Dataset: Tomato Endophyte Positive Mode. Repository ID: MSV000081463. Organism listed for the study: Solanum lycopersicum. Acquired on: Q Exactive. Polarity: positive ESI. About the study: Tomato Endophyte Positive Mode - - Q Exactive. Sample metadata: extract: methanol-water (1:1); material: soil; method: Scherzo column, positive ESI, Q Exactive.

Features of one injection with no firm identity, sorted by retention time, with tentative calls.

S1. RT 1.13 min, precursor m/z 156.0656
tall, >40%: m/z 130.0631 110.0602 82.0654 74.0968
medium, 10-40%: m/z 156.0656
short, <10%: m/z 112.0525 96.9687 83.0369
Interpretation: C7H10NO3+; most likely C7H9NO3 as [M+H]+. No structure assigned. Estimated probability 0.71.
Chance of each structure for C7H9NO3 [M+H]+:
2-(furan-2-ylamino)propanoic acid, CC(Nc1ccco1)C(=O)O 24%
none of these 76%
Peak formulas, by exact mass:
156.0656 C7H10NO3+ precursor
110.0602 C6H8NO+ loss of CH2O2
82.0654 C5H8N+ loss of C2H2O3

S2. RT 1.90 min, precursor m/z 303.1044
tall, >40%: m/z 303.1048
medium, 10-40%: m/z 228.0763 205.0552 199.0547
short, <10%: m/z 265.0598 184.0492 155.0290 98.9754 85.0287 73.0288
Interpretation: Low-mass fragments fit 85.0287 C4H5O2+, 73.0288 C3H5O2+.

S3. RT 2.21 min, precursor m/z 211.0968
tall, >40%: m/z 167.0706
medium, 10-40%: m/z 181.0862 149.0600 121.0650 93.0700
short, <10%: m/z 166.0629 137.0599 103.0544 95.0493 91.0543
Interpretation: Composition C11H15O4+; not identified further. A better scan would help confirm this. Estimated probability 0.98.
Peak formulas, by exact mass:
181.0862 C10H13O3+ loss of CH2O
167.0706 C9H11O3+ loss of C2H4O
149.0600 C9H9O2+ loss of C2H6O2
137.0599 C8H9O2+ loss of C3H6O2
121.0650 C8H9O+ loss of C3H6O3
103.0544 C8H7+
95.0493 C6H7O+
93.0700 C7H9+
91.0543 C7H7+

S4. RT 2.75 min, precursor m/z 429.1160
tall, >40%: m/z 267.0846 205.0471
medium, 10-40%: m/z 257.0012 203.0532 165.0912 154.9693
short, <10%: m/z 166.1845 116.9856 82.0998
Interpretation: Best ion formula, uncertain: C20H22NaO9+. Estimated probability 0.74.
Peak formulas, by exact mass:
267.0846 C11H16NaO6+
205.0471 C9H10NaO4+
203.0532 C6H12NaO6+
165.0912 C10H13O2+

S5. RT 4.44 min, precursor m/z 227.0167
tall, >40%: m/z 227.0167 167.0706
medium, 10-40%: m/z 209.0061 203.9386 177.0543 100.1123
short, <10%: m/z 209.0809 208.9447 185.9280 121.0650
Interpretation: Best ion formula, uncertain: C7H8NaO7+. This ion alone may not settle the call.

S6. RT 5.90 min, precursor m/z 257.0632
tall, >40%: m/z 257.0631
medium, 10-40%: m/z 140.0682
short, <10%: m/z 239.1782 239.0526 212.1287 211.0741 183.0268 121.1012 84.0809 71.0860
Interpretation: Mass differences fit H2O to 239.0526. Low-mass fragments fit 71.0860 C5H11+.

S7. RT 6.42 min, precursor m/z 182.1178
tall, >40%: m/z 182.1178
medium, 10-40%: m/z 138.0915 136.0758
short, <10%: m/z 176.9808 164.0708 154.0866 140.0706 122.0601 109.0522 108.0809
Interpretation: C10H16NO2+; most likely C10H15NO2 as [M+H]+. No structure assigned. Estimated probability 0.84.
Peak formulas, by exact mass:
182.1178 C10H16NO2+ precursor
154.0866 C8H12NO2+ loss of C2H4
140.0706 C7H10NO2+ loss of C3H6
138.0915 C8H12NO+ loss of C2H4O
136.0758 C8H10NO+ loss of C2H6O
122.0601 C7H8NO+ loss of C3H8O
109.0522 C6H7NO+•
108.0809 C7H10N+ loss of C3H6O2

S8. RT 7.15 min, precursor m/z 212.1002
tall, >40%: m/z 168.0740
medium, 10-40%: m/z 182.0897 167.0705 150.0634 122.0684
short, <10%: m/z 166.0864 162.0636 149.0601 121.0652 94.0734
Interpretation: Composition C11H15O4+; not identified further. The selected precursor is its M+1 isotope peak.

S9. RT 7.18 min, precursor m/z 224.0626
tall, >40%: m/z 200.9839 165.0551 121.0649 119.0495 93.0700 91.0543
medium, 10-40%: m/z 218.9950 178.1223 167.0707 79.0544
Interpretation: Unknown.

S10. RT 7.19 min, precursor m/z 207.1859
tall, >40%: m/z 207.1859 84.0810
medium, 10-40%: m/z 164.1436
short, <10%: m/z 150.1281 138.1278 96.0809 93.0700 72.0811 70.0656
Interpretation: C13H23N2+; most likely C13H22N2 as [M+H]+. No structure assigned. Estimated probability 0.86.
Peak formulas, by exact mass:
207.1859 C13H23N2+ precursor
164.1436 C11H18N+ loss of C2H5N
150.1281 C10H16N+ loss of C3H7N
138.1278 C9H16N+ loss of C4H7N
96.0809 C6H10N+
84.0810 C5H10N+
70.0656 C4H8N+

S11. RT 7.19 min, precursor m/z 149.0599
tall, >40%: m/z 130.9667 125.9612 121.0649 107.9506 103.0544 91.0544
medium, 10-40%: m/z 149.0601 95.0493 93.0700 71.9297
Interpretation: Best ion formula, uncertain: C9H9O2+.

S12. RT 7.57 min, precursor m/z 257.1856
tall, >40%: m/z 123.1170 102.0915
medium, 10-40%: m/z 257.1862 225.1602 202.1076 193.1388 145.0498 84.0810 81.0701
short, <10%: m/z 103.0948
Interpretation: Mass differences fit CH4O to 225.1602. Tentative formulas, best first: C13H25N2O3+ 0.81. Top candidate: [M+H]+ of C13H24N2O3. If C13H25N2O3+: fragment formulas: 225.1602 C12H21N2O2+, 123.1170 C9H15+, 102.0915 C5H12NO+, 84.0810 C5H10N+, 81.0701 C6H9+.

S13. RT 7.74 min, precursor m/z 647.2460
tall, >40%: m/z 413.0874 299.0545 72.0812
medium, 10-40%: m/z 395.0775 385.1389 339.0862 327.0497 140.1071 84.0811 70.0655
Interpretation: Low-mass fragments fit 140.1071 C8H14NO+, 84.0811 C5H10N+, 72.0812 C4H10N+, 70.0655 C4H8N+. Tentative formulas, best first: C31H39N2O13+ 0.09.

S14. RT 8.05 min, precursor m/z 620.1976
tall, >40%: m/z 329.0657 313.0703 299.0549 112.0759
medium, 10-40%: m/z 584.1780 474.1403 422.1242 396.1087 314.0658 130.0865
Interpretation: C29H34NO14+; most likely C29H33NO14 as [M+H]+. No structure assigned. Estimated probability 0.88.
Peak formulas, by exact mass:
584.1780 C29H30NO12+ loss of 2 H2O
474.1403 C23H24NO10+
422.1242 C23H20NO7+
396.1087 C21H18NO7+
329.0657 C17H13O7+
314.0658 C16H12NO6+
313.0703 C17H13O6+
299.0549 C16H11O6+
130.0865 C6H12NO2+
112.0759 C6H10NO+

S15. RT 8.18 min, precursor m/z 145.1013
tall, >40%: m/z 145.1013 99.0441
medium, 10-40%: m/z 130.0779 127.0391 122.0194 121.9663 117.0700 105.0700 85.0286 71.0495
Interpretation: Best ion formula, uncertain: C11H13+.

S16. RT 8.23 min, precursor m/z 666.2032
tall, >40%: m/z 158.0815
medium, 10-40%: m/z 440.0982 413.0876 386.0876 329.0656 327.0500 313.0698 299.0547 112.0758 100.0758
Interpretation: C30H36NO16+; most likely C30H35NO16 as [M+H]+. No structure assigned. Estimated probability 0.85.
Peak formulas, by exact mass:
440.0982 C22H18NO9+
413.0876 C21H17O9+
386.0876 C19H16NO8+
329.0656 C17H13O7+
327.0500 C17H11O7+
313.0698 C17H13O6+
299.0547 C16H11O6+
158.0815 C7H12NO3+
112.0758 C6H10NO+
100.0758 C5H10NO+

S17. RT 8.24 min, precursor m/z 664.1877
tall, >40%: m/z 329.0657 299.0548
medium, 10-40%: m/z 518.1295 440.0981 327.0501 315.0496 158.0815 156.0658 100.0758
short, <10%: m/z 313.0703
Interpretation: C30H34NO16+; most likely C30H33NO16 as [M+H]+. No structure assigned. Estimated probability 0.83.
Peak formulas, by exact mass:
518.1295 C24H24NO12+
440.0981 C22H18NO9+
329.0657 C17H13O7+
327.0501 C17H11O7+
315.0496 C16H11O7+
313.0703 C17H13O6+
299.0548 C16H11O6+
158.0815 C7H12NO3+
156.0658 C7H10NO3+
100.0758 C5H10NO+

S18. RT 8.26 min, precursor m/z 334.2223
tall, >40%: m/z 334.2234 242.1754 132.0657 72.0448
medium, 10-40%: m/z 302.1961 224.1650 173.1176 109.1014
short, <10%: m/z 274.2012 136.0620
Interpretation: C16H32NO6+; most likely C16H31NO6 as [M+H]+. No structure assigned. Estimated probability 0.78.
Peak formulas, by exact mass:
334.2234 C16H32NO6+ precursor
302.1961 C15H28NO5+ loss of CH4O
274.2012 C14H28NO4+ loss of C2H4O2
242.1754 C13H24NO3+ loss of C3H8O3
224.1650 C13H22NO2+
173.1176 C9H17O3+
132.0657 C5H10NO3+
109.1014 C8H13+
72.0448 C3H6NO+

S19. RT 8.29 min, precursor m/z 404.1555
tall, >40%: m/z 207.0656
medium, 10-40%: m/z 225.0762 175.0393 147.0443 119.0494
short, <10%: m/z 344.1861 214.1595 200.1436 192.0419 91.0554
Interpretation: [M+NH4]+ of C17H22O10; a weak lead is Sinapic acid O-glucoside, COc1cc(C=CC(=O)O)cc(OC)c1OC1OC(CO)C(O)C(O)C1O or something close to it. Class: Organooxygen compounds. Estimated probability 0.52.
Chance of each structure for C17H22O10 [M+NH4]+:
Sinapic acid O-glucoside, COc1cc(C=CC(=O)O)cc(OC)c1OC1OC(CO)C(O)C(O)C1O 44%
Sinapoylhexoside, COc1cc(C=CC(=O)OC2OC(CO)C(O)C(O)C2O)cc(OC)c1O 40%
none of these 16%
Peak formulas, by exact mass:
225.0762 C11H13O5+
214.1595 C15H20N+
207.0656 C11H11O4+
200.1436 C14H18N+
175.0393 C10H7O3+
147.0443 C9H7O2+
119.0494 C8H7O+

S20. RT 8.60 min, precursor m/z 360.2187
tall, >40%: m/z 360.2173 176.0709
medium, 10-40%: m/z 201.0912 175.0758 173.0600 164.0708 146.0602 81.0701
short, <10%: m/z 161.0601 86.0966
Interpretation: Tentative formulas, best first: C21H30NO4+ 0.57. If C21H30NO4+: fragments: 201.0912 C13H13O2+, 176.0709 C10H10NO2+, 175.0758 C11H11O2+, 173.0600 C11H9O2+, 164.0708 C9H10NO2+, 161.0601 C10H9O2+, 81.0701 C6H9+.

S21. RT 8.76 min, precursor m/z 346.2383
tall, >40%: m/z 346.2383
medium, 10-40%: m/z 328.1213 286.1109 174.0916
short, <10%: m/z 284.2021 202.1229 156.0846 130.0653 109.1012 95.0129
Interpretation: Best ion formula, uncertain: C21H32NO3+. Estimated probability 0.83.
Peak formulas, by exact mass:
346.2383 C21H32NO3+ precursor
284.2021 C19H26NO+ loss of C2H6O2
202.1229 C13H16NO+
174.0916 C11H12NO+
130.0653 C9H8N+
109.1012 C8H13+
95.0129 C5H3O2+

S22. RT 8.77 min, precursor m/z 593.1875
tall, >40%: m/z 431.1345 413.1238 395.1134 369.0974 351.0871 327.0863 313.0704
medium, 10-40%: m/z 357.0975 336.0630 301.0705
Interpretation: C28H33O14+; most likely C28H32O14 as [M+H]+. No structure assigned. Estimated probability 0.97.
Chance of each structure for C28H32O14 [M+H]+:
COc1cc(-c2cc(=O)c3c(O)c(C4CC(O)C(O)C(C)O4)c(OC4OC(CO)C(O)C(O)C4O)cc3o2)ccc1O 18%
Torosaflavone B 3'-O-glucopyranoside, COc1ccc(-c2cc(=O)c3c(O)c(C4CC(O)C(O)C(C)O4)c(O)cc3o2)cc1OC1OC(CO)C(O)C(O)C1O 5%
none of these 77%
Peak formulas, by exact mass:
431.1345 C22H23O9+
413.1238 C22H21O8+
395.1134 C22H19O7+
369.0974 C20H17O7+
357.0975 C19H17O7+
351.0871 C20H15O6+
336.0630 C19H12O6+•
327.0863 C18H15O6+
313.0704 C17H13O6+
301.0705 C16H13O6+

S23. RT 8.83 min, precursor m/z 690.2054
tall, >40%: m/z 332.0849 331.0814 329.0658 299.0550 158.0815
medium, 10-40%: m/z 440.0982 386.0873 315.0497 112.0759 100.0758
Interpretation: Low-mass fragments fit 158.0815 C7H12NO3+, 112.0759 C6H10NO+, 100.0758 C5H10NO+. Tentative formulas, best first: C32H36NO16+ 0.33.

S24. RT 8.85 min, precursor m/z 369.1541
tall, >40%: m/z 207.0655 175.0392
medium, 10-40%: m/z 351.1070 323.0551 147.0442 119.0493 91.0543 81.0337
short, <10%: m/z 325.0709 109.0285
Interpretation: C18H25O8+; most likely C18H24O8 as [M+H]+. No structure assigned. Class: Cinnamic acids and derivatives. Estimated probability 0.85.
Peak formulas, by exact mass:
207.0655 C11H11O4+
175.0392 C10H7O3+
147.0442 C9H7O2+
119.0493 C8H7O+
109.0285 C6H5O2+
91.0543 C7H7+
81.0337 C5H5O+

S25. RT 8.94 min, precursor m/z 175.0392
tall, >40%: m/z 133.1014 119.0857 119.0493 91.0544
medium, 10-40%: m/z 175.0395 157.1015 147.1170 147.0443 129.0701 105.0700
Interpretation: Composition C10H7O3+; not identified further. Possibly formed in the source.

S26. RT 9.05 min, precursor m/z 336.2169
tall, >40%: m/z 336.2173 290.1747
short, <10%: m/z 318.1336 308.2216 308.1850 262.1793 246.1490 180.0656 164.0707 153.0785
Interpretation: C19H30NO4+; most likely C19H29NO4 as [M+H]+. No structure assigned. Estimated probability 0.83.
Chance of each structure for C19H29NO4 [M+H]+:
CCOC(=O)C1=C(C)NC(C)=C(C(=O)OCC)C1C1CCCCC1 43%
none of these 57%
Peak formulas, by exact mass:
336.2173 C19H30NO4+ precursor
308.2216 C18H30NO3+ loss of CO
308.1850 C17H26NO4+ loss of C2H4
290.1747 C17H24NO3+ loss of C2H6O
262.1793 C16H24NO2+ loss of C3H6O2
246.1490 C15H20NO2+ loss of C4H10O2
180.0656 C9H10NO3+
164.0707 C9H10NO2+

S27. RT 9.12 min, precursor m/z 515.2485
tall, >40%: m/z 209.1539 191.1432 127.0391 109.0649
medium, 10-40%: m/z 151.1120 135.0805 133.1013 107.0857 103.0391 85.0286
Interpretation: C25H39O11+; most likely C25H38O11 as [M+H]+. No structure assigned. Estimated probability 0.77.
Chance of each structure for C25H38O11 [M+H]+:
CC1=CC(=O)CC(C)(C)C1C=CC(C)OC1OC(CO)C(O)C(OC(=O)CC(C)(O)CC(=O)O)C1O (in silico) 8%
CC1=CC(=O)CC(C)(C)C1C=CC(C)OC1OC(COC(=O)CC(C)(O)CC(=O)O)C(O)C(O)C1O (in silico) 6%
none of these 86%
Peak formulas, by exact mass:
209.1539 C13H21O2+
191.1432 C13H19O+
151.1120 C10H15O+
135.0805 C9H11O+
133.1013 C10H13+
127.0391 C6H7O3+
109.0649 C7H9O+
107.0857 C8H11+
103.0391 C4H7O3+
85.0286 C4H5O2+

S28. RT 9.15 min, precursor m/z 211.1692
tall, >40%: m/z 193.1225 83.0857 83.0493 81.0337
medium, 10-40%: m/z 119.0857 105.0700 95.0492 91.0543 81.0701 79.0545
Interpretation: C13H23O2+; most likely C13H22O2 as [M+H]+. No structure assigned. Estimated probability 0.79.
Peak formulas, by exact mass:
105.0700 C8H9+
95.0492 C6H7O+
91.0543 C7H7+
83.0857 C6H11+
83.0493 C5H7O+
81.0701 C6H9+
81.0337 C5H5O+
79.0545 C6H7+

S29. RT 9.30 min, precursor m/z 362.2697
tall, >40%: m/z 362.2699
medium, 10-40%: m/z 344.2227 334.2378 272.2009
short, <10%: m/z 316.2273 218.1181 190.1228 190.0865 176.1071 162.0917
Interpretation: Composition C22H36NO3+; not identified further. Estimated probability 0.96.
Peak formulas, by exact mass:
362.2699 C22H36NO3+ precursor
334.2378 C20H32NO3+ loss of C2H4
316.2273 C20H30NO2+ loss of C2H6O
272.2009 C18H26NO+ loss of C4H10O2
218.1181 C13H16NO2+
190.1228 C12H16NO+
190.0865 C11H12NO2+
176.1071 C11H14NO+
162.0917 C10H12NO+

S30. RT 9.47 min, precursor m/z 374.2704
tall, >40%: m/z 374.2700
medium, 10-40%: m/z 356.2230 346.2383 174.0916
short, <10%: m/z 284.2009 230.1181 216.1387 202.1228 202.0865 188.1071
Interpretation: Mass differences fit C2H4 to 346.2383.

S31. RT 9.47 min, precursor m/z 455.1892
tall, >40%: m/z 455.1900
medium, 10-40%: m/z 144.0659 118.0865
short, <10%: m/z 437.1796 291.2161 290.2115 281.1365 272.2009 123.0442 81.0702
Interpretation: Mass differences fit H2O to 437.1796. Low-mass fragments fit 144.0659 C6H10NO3+, 123.0442 C7H7O2+, 118.0865 C5H12NO2+, 81.0702 C6H9+. Tentative formulas, best first: C21H28N4NaO6+ 0.10.

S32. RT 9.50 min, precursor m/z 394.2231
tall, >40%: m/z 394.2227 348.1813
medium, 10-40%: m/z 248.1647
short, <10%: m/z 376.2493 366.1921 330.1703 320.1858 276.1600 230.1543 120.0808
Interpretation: Mass differences fit C2H6O to 348.1813, C6H10O4 to 248.1647. Tentative formulas, best first: C21H32NO6+ 0.76. If C21H32NO6+: fragment formulas: 366.1921 C19H28NO6+, 348.1813 C19H26NO5+, 330.1703 C19H24NO4+, 320.1858 C18H26NO4+, 276.1600 C16H22NO3+, 248.1647 C15H22NO2+, 230.1543 C15H20NO+.

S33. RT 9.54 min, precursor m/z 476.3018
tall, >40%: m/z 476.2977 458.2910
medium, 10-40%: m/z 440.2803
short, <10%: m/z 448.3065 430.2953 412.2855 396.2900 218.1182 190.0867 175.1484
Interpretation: Mass differences fit H2O to 458.2910, 2 H2O to 440.2803, CH2O2 + H2O to 412.2855. Tentative formulas, best first: C27H42NO6+ 0.86. If C27H42NO6+: assigned ions: 458.2910 C27H40NO5+, 448.3065 C26H42NO5+, 440.2803 C27H38NO4+, 430.2953 C26H40NO4+, 412.2855 C26H38NO3+, 396.2900 C26H38NO2+, 218.1182 C13H16NO2+, 190.0867 C11H12NO2+, 175.1484 C13H19+.

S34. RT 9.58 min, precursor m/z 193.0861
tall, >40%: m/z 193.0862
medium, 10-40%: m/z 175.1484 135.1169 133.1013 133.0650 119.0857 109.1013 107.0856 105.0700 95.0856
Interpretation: Composition C11H13O3+; not identified further. Estimated probability 1.00.
Peak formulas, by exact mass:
193.0862 C11H13O3+ precursor
133.0650 C9H9O+ loss of C2H4O2
119.0857 C9H11+ loss of C2H2O3
109.1013 C8H13+ loss of C3O3
107.0856 C8H11+ loss of C3H2O3
105.0700 C8H9+ loss of C3H4O3
95.0856 C7H11+ loss of C4H2O3
